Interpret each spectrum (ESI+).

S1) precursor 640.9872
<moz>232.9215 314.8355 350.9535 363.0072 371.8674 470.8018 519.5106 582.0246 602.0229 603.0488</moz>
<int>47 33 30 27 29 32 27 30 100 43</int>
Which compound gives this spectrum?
Not annotated. Eluted at 1.3 min.

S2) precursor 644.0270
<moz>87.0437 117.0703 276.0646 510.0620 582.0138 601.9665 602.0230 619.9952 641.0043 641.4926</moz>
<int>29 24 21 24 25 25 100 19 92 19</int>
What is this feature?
Small ions: 117.0703 C9H9+, 87.0437 C4H7O2+. Eluted at 2.4 min.

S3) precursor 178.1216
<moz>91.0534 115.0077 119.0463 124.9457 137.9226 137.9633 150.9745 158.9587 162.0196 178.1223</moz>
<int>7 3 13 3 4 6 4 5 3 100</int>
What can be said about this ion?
The ion is C11H16NO+. This scan alone may not settle the call. Eluted at 2.6 min.

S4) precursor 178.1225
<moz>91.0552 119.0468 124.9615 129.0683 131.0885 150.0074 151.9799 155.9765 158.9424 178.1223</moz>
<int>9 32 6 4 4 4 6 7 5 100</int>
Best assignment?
The ion is C11H16NO+. Eluted at 2.7 min.

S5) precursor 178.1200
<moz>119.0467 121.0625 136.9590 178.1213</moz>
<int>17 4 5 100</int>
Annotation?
Fragments: 121.0625 C6H10NaO+, 119.0467 C6H8NaO+. Likely formula C9H17NO ([M+Na]+, ion C9H17NNaO+). Eluted at 2.9 min.

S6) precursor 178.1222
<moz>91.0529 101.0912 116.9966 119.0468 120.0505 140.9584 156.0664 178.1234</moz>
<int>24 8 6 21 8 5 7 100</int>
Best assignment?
The ion is C11H16NO+. This scan alone may not settle the call. Eluted at 3.3 min.

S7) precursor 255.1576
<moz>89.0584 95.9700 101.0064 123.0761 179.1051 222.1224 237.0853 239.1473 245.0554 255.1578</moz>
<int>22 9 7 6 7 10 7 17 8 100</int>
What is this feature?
Tentative composition C14H23O4+. The call may need more than this one scan. Eluted at 3.6 min.

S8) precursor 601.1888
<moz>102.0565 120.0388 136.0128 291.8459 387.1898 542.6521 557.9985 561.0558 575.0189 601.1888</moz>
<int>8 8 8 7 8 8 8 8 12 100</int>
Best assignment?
Tentative composition C28H34NaO13+. Another ion of the same compound would help confirm this. Eluted at 4.0 min.

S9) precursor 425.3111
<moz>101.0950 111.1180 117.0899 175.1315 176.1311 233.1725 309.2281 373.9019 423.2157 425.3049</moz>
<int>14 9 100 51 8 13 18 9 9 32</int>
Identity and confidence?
Fragments: 309.2281 C15H33O6+, 175.1315 C9H19O3+, 117.0899 C6H13O2+. Likely PPG (7), CC(O)COC(C)COC(C)COC(C)COC(C)COC(C)COC(C)CO (C21H44O8, [M+H]+). Likely class: Organooxygen compounds. Eluted at 4.1 min.
Chance of each structure for C21H44O8 [M+H]+: PPG (7), CC(O)COC(C)COC(C)COC(C)COC(C)COC(C)COC(C)CO 0.83 | other 0.17

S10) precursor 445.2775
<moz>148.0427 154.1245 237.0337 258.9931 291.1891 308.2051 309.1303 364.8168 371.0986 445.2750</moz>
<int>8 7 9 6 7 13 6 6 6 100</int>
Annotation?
Tentative composition C21H42NaO8+. Another ion of the same compound would help confirm this. Eluted at 4.1 min.

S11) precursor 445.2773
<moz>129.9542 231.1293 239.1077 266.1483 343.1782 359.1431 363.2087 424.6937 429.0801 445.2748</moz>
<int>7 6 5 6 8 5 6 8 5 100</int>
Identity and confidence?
Tentative composition C21H42NaO8+. Another ion of the same compound would help confirm this. Eluted at 4.2 min.

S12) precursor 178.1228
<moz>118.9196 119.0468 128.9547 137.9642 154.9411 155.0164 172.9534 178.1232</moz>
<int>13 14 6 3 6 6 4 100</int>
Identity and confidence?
Tentative composition C11H16NO+. Eluted at 4.4 min.

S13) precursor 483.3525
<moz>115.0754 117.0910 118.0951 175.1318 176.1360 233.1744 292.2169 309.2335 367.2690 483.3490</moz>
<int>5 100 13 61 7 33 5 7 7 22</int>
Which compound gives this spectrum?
Fragments: 367.2690 C18H39O7+, 233.1744 C12H25O4+, 175.1318 C9H19O3+, 117.0910 C6H13O2+, 115.0754 C6H11O2+. Tentatively PPG (8), CC(O)COC(C)COC(C)COC(C)COC(C)COC(C)COC(C)COC(C)CO (C24H50O9, [M+H]+). Likely class: Organooxygen compounds. Eluted at 4.4 min.
Chance of each structure for C24H50O9 [M+H]+: PPG (8), CC(O)COC(C)COC(C)COC(C)COC(C)COC(C)COC(C)COC(C)CO 0.59 | CC(O)COC(C)COC(C)COC(C)COCC(C)OCC(C)OCC(C)OCC(C)O 0.06 | OCCCOCCCOCCCOCCCOCCCOCCCOCCCOCCCO 0.06 | other 0.29

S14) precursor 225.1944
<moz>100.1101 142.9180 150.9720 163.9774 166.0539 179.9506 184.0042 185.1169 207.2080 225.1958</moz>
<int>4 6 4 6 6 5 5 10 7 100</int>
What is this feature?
Tentative composition C13H25N2O+. This scan alone may not settle the call. Eluted at 4.6 min.

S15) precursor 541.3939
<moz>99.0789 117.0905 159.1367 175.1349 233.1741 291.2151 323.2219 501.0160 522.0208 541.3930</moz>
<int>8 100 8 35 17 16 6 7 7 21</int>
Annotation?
Assigned ions: 291.2151 C15H31O5+, 233.1741 C12H25O4+, 159.1367 C9H19O2+, 117.0905 C6H13O2+. Likely PPG (9), CC(O)COC(C)COC(C)COC(C)COC(C)COC(C)COC(C)COC(C)COC(C)CO (C27H56O10, [M+H]+). Likely class: Organooxygen compounds. Eluted at 4.7 min.
Chance of each structure for C27H56O10 [M+H]+: PPG (9), CC(O)COC(C)COC(C)COC(C)COC(C)COC(C)COC(C)COC(C)COC(C)CO 0.83 | other 0.17

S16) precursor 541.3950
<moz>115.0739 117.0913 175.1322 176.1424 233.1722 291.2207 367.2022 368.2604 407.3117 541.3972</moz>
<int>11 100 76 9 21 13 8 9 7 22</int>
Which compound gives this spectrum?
Likely PPG (9), CC(O)COC(C)COC(C)COC(C)COC(C)COC(C)COC(C)COC(C)COC(C)CO (C27H56O10, [M+H]+). Likely class: Organooxygen compounds. This scan alone may not settle the call. Eluted at 4.7 min.
Chance of each structure for C27H56O10 [M+H]+: PPG (9), CC(O)COC(C)COC(C)COC(C)COC(C)COC(C)COC(C)COC(C)COC(C)CO 0.78 | other 0.22

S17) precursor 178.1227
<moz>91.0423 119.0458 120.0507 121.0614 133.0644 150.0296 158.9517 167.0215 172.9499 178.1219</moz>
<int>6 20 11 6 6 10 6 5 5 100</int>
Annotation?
Tentative composition C11H16NO+. Eluted at 4.7 min.

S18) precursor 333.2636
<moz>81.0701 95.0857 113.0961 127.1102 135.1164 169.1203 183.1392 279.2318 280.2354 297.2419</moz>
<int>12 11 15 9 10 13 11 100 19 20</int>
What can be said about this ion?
Likely formula C18H36O5 ([M+H]+, ion C18H37O5+). This scan alone may not settle the call. Eluted at 4.8 min.

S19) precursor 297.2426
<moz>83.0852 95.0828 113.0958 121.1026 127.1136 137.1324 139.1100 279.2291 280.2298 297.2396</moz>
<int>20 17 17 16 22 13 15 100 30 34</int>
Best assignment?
Fragment formulas: 137.1324 C10H17+, 113.0958 C7H13O+, 83.0852 C6H11+. The ion is C18H33O3+. Eluted at 4.8 min.

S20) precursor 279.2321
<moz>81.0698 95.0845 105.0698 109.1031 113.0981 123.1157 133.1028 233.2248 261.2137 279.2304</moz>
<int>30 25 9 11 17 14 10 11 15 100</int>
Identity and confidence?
Fragments: 123.1157 C9H15+, 95.0845 C7H11+, 81.0698 C6H9+. The ion is C18H31O2+. Eluted at 4.8 min.

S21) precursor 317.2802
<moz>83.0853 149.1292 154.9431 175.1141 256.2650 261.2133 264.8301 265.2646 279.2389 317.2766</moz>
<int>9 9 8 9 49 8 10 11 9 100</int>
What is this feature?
Small ions: 83.0853 C6H11+. Eluted at 4.8 min.

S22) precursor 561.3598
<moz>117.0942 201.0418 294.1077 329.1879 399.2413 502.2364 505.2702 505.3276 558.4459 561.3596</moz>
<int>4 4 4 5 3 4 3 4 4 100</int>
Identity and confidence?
Tentative composition C27H54NaO10+. Another ion of the same compound would help confirm this. Eluted at 4.8 min.

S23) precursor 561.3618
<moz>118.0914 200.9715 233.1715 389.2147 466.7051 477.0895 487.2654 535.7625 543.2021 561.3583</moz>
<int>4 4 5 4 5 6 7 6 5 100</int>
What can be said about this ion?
Tentative composition C27H54NaO10+. Another ion of the same compound would help confirm this. Eluted at 4.8 min.

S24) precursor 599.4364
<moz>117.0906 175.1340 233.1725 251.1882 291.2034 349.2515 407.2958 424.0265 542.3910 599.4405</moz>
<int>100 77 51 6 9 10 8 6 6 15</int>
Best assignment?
The ion is C30H63O11+. This scan alone may not settle the call. Eluted at 5.0 min.

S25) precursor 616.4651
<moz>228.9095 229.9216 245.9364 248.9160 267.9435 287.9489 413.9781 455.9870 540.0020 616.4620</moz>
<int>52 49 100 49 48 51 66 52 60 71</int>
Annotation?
Tentative composition C30H66NO11+. This scan alone may not settle the call. Much of the strong signal is not assigned to this ion. Eluted at 5.0 min.

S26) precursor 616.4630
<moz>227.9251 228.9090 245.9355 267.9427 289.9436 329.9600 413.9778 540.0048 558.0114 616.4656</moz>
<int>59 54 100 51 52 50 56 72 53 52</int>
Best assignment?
Tentative composition C30H66NO11+. This scan alone may not settle the call. Much of the strong signal is not assigned to this ion. Eluted at 5.0 min.

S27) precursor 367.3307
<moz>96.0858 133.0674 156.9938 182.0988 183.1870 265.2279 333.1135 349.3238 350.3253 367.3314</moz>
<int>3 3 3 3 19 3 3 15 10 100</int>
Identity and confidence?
Tentative composition C22H43N2O2+. This scan alone may not settle the call. Eluted at 5.1 min.

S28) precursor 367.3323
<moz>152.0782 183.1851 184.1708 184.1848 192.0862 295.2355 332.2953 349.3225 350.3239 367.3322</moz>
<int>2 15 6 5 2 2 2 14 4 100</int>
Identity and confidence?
Fragment formulas: 349.3225 C22H41N2O+, 332.2953 C22H38NO+, 295.2355 C17H31N2O2+, 183.1851 C11H23N2+. Tentative composition C22H43N2O2+. Eluted at 5.1 min.

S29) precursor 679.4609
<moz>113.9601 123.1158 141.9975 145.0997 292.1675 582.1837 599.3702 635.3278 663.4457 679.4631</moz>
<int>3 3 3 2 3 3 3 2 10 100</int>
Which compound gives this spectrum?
Tentative composition C33H68NaO12+. Another ion of the same compound would help confirm this. Eluted at 5.2 min.

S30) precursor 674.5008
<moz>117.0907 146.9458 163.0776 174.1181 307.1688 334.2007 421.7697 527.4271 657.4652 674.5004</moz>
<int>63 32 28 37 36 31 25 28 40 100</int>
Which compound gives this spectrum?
Tentative composition C33H72NO12+. This scan alone may not settle the call. Eluted at 5.2 min.

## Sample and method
Instrument: maXis
Study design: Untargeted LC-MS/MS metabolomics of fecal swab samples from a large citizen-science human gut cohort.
Run type: blank
Study: AmericanGut3K dataset
Keywords: Fecal
